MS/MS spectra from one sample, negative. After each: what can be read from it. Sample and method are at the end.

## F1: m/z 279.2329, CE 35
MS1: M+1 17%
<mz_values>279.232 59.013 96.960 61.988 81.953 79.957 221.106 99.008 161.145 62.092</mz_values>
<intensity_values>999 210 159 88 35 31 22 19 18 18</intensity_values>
Ion formula C18H31O2-; adduct and structure open. tR 82 s.

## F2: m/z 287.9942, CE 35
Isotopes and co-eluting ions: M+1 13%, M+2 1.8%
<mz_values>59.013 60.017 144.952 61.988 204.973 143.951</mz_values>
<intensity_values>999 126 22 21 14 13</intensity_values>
Fragments with one fitting formula: 59.013 C2H3O2-. Candidate ion formulas, none certain: C8H8N3O5P2- (67% of fragment height). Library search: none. tR 82 s.

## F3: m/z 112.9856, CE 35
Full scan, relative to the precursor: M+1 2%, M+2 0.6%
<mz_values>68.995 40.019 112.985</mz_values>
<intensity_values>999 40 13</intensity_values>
Losses from the precursor: CO2 to 68.995. [M-H]- of C2HF3O2; a weak lead is Trifluoroacetic acid, O=C(O)C(F)(F)F or something close to it. Likely class: Carboxylic acids and derivatives. tR 83 s.
Chance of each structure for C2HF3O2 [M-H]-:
Trifluoroacetic acid, O=C(O)C(F)(F)F, p=0.49
not listed, p=0.51

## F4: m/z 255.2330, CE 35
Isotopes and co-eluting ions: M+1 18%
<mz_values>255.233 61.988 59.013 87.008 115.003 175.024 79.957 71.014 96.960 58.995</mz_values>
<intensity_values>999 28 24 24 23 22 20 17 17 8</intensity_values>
Fragments: 71.014 C3H3O2-, 59.013 C2H3O2-. Ion formula C16H31O2-; adduct and structure open. tR 83 s.

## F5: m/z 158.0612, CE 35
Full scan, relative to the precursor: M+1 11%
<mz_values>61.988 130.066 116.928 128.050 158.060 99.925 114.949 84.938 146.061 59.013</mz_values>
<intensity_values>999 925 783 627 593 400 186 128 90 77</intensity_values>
Losses from the precursor: CO to 130.066, CH2O to 128.050. Main product ions: 130.066 C9H8N-, 128.050 C9H6N-. Ion formula C10H8NO-; adduct and structure open. Some main peaks are unassigned, so the spectrum may be mixed. tR 83 s.

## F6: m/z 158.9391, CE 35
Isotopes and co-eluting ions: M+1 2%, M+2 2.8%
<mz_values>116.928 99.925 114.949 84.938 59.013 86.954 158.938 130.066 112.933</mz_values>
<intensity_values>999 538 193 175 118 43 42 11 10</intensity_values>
Reads as inorganic or metal-containing ion. tR 83 s.

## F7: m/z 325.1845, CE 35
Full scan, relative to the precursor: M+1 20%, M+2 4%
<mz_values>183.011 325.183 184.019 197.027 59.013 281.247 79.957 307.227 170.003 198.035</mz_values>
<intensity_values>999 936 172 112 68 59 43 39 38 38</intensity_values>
[M-H]- of C18H30O3S; a weak lead is 4-dodecan-6-ylbenzenesulfonic acid, CCCCCCC(CCCCC)c1ccc(S(=O)(=O)O)cc1 or something close to it. Likely class: Benzene and substituted derivatives. tR 83 s.
Chance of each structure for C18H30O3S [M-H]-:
4-dodecan-3-ylbenzenesulfonic acid, CCCCCCCCCC(CC)c1ccc(S(=O)(=O)O)cc1, p=0.30
4-dodecan-2-ylbenzenesulfonic acid, CCCCCCCCCCC(C)c1ccc(S(=O)(=O)O)cc1, p=0.09
4-dodecan-6-ylbenzenesulfonic acid, CCCCCCC(CCCCC)c1ccc(S(=O)(=O)O)cc1, p=0.03
4-(4,6,8-trimethylnonan-3-yl)benzenesulfonic acid, CCC(c1ccc(S(=O)(=O)O)cc1)C(C)CC(C)CC(C)C, p=0.03
not listed, p=0.55

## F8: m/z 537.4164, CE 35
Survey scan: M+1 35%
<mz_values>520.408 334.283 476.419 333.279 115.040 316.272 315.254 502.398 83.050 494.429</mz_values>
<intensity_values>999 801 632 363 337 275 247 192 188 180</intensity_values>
Ion formula C32H57O6-; adduct and structure open. A better scan would help confirm this. Some main peaks are unassigned, so the spectrum may be mixed. tR 84 s.

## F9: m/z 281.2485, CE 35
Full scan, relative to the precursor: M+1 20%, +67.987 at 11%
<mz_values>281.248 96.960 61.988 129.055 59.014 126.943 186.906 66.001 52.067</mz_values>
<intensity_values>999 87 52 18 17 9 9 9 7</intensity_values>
Ion formula C18H33O2-; adduct and structure open. A better scan would help confirm this. tR 84 s.

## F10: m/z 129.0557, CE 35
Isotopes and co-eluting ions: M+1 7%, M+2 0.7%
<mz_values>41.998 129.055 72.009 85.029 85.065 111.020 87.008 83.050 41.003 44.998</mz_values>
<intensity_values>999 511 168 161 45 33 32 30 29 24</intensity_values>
Ion formula C6H9O3-; adduct and structure open. Some main peaks are unassigned, so the spectrum may be mixed. tR 85 s.

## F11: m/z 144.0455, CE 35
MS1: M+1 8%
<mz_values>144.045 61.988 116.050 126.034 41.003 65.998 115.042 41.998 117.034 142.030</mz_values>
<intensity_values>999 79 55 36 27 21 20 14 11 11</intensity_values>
Losses from the precursor: H2O to 126.034, HCN to 117.034, CO to 116.050, C6H6 to 65.998. Ion formula C9H6NO-; adduct and structure open. tR 86 s.

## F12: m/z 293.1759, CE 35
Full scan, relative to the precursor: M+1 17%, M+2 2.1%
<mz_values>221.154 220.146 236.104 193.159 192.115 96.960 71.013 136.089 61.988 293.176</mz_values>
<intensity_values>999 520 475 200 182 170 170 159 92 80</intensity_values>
Fragments: 221.154 C14H21O2-, 193.159 C13H21O-, 71.013 C3H3O2-. Likely CC(C)(C)C1=CC(O)(CCC(=O)O)C=C(C(C)(C)C)C1=O or a close isomer (C17H26O4, [M-H]-). Likely class: Prenol lipids. tR 87 s.
Chance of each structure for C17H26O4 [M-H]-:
CC(C)(C)C1=CC(O)(CCC(=O)O)C=C(C(C)(C)C)C1=O, p=0.48
not listed, p=0.52

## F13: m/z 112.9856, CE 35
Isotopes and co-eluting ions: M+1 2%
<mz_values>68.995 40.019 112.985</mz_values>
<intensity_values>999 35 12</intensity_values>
Losses from the precursor: CO2 to 68.995. [M-H]- of C2HF3O2; a weak lead is Trifluoroacetic acid, O=C(O)C(F)(F)F or something close to it. Likely class: Carboxylic acids and derivatives. tR 87 s.
Chance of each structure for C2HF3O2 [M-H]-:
Trifluoroacetic acid, O=C(O)C(F)(F)F, p=0.49
not listed, p=0.51

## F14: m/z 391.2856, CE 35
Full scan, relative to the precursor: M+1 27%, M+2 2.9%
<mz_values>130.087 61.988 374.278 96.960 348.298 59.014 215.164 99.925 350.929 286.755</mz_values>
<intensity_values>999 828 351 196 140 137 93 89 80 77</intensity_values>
Ion formula C24H39O4-; adduct and structure open. A better scan would help confirm this. Some main peaks are unassigned, so the spectrum may be mixed. tR 87 s.

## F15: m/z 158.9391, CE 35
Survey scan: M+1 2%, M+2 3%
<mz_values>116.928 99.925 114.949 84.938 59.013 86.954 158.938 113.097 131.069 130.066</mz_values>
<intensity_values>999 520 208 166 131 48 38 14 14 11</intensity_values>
Reads as inorganic or metal-containing ion. tR 88 s.

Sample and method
Species: Homo sapiens
MS platform: Thermo Orbitrap Fusion Lumos Tribrid
Sample metadata: clinical group: leukemia, long-term responder to CD19 CAR T therapy; method: HILIC negative; material: bone marrow serum; treatment: CD19 CAR T cell therapy; time: day 28 after CAR T infusion; outcome: Long-term responders
Title: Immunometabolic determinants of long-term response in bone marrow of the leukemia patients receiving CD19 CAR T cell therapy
